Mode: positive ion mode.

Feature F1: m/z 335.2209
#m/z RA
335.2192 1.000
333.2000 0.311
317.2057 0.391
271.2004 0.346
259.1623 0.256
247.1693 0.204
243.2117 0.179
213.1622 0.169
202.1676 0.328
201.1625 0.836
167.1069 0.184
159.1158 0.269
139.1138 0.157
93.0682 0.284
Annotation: Ion formula C20H31O4+; adduct and structure open. RT = 5.4 min

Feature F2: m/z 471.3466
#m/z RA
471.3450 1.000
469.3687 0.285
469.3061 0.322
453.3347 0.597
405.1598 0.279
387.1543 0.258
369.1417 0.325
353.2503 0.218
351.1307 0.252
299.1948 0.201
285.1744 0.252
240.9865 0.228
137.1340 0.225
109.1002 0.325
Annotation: Ion formula C30H47O4+; adduct and structure open. Much of the strong signal is not assigned to this ion. RT = 5.4 min

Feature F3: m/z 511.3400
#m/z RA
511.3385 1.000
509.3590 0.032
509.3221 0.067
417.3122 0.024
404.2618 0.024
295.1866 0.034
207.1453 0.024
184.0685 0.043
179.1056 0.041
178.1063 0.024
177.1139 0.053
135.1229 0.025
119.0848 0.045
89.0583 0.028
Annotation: Best ion formula, uncertain: C30H48NaO5+. A better scan would help confirm this. RT = 5.4 min

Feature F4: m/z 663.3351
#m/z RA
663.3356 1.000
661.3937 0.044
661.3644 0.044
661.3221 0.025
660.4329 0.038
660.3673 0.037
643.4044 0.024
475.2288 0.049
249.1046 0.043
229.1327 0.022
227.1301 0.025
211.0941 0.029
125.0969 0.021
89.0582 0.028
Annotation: Best ion formula, uncertain: C33H52NaO12+. A better scan would help confirm this. RT = 5.4 min

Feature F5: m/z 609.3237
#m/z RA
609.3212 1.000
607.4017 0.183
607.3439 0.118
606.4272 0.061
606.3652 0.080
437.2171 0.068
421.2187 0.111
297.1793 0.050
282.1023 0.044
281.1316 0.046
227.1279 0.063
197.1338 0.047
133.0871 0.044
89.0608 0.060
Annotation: Best ion formula, uncertain: C30H50NaO11+. This ion alone may not settle the call. RT = 5.4 min

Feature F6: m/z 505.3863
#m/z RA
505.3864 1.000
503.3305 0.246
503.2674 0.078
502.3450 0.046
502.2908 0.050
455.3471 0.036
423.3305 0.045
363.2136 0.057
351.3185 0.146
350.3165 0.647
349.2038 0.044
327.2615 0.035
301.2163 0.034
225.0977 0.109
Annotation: Best ion formula, uncertain: C31H53O5+. A better scan would help confirm this. RT = 5.4 min

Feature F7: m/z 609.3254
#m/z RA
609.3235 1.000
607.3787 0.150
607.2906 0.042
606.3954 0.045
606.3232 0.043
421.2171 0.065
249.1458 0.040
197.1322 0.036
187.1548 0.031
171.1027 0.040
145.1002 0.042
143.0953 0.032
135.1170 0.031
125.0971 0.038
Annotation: Best ion formula, uncertain: C30H50NaO11+. This ion alone may not settle the call. RT = 5.4 min

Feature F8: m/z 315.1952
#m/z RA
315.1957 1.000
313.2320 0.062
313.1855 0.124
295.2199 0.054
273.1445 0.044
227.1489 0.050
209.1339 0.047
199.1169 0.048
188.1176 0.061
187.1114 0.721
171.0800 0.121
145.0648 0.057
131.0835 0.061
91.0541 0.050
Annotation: Tentatively CC(C)c1ccc2c(c1)C(=O)CC1C(C)(C(=O)O)CCCC21C (C20H26O3, [M+H]+). Class: Prenol lipids. RT = 5.5 min.
Peak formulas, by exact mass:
- 315.1957 C20H27O3+ precursor
- 187.1114 C13H15O+
- 171.0800 C12H11O+
- 145.0648 C10H9O+
- 91.0541 C7H7+
Ranked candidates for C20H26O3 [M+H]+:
- CC(C)c1ccc2c(c1)C(=O)CC1C(C)(C(=O)O)CCCC21C (0.52)
- something else (0.48)
